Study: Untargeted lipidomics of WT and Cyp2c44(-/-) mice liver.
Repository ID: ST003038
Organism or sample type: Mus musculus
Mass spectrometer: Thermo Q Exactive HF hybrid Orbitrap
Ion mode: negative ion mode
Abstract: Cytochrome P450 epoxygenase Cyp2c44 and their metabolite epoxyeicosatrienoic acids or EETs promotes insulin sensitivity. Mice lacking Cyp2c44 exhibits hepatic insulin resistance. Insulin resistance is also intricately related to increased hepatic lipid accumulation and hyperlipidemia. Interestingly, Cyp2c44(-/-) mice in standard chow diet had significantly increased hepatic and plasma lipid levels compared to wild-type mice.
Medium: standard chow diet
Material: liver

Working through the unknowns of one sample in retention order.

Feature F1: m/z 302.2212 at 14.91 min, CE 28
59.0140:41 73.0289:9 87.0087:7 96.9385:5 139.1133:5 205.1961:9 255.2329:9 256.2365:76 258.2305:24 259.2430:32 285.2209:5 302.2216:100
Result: Composition C20H29O2-; not identified further. The selected precursor is its M+1 isotope peak.

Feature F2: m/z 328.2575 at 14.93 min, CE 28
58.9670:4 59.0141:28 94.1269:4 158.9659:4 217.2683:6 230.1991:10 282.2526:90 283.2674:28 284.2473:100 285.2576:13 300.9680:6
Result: Composition C19H35O4-; not identified further. The selected precursor is its M+1 isotope peak. The spectrum may be mixed.

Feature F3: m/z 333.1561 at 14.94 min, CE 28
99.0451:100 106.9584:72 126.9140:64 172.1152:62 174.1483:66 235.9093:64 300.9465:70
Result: Best ion formula, uncertain: C15H25O8-. Another ion of the same compound would help confirm this. Much of the strong signal is not assigned to this ion.

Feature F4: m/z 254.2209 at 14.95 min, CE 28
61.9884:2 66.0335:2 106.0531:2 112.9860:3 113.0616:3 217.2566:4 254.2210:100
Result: Composition C16H29O2-; not identified further. The selected precursor is its M+1 isotope peak.

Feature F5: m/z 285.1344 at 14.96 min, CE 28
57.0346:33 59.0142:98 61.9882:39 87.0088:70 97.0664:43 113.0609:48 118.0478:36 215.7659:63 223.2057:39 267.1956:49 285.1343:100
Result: Best ion formula, uncertain: C14H21O6-. Another ion of the same compound would help confirm this. The spectrum may be mixed.
Fragment ions: 57.0346 = C3H5O-; 59.0142 = C2H3O2-; 87.0088 = C3H3O3-; 97.0664 = C6H9O-; 113.0609 = C6H9O2-; 285.1343 = C14H21O6- precursor

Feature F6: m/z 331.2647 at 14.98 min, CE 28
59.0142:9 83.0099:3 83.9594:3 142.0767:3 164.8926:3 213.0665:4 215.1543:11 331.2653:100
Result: Best ion formula, uncertain: C22H35O2-. This scan alone may not settle the call. The spectrum may be mixed.

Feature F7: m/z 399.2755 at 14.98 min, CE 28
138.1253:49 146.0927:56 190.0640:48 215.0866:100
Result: Best ion formula, uncertain: C22H39O6-.

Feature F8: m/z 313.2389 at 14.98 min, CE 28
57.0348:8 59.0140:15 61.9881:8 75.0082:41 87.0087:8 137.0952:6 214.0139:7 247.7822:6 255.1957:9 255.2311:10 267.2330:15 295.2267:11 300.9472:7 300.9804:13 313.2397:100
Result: Composition C18H33O4-; not identified further. This scan alone may not settle the call. The spectrum may be mixed.
Fragment ions: 57.0348 = C3H5O-; 59.0140 = C2H3O2-; 75.0082 = C2H3O3-; 87.0087 = C3H3O3-; 267.2330 = C17H31O2- (CH2O2 lost); 313.2397 = C18H33O4- precursor

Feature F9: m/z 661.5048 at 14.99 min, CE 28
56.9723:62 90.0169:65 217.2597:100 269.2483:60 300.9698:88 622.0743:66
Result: Best ion formula, uncertain: C40H69O7-. Much of the strong signal is not assigned to this ion.
